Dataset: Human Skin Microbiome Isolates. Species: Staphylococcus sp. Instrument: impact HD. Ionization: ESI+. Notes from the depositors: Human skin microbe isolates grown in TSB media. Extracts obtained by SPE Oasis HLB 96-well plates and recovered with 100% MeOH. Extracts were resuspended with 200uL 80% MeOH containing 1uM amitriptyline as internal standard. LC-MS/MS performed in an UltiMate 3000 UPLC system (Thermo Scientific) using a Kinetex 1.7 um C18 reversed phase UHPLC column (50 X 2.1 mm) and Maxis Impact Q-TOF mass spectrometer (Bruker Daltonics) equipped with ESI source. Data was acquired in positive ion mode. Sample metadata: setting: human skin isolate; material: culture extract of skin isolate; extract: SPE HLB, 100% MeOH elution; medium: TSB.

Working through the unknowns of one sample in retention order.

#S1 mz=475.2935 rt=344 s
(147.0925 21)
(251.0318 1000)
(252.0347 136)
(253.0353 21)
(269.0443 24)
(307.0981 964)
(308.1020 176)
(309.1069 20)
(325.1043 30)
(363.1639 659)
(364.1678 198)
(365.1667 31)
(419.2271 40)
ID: Tentative composition C26H35N8O+. Another ion of the same compound would help confirm this. Some main peaks are unassigned, so the spectrum may be mixed.

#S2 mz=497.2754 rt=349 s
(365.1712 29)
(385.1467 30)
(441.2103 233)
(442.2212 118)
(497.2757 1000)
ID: Tentative composition C27H37N4O5+. This scan alone may not settle the call.

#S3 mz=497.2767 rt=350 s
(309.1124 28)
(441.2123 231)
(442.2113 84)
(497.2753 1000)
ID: Tentative composition C26H34N8NaO+. This scan alone may not settle the call. Confidence 0.76.
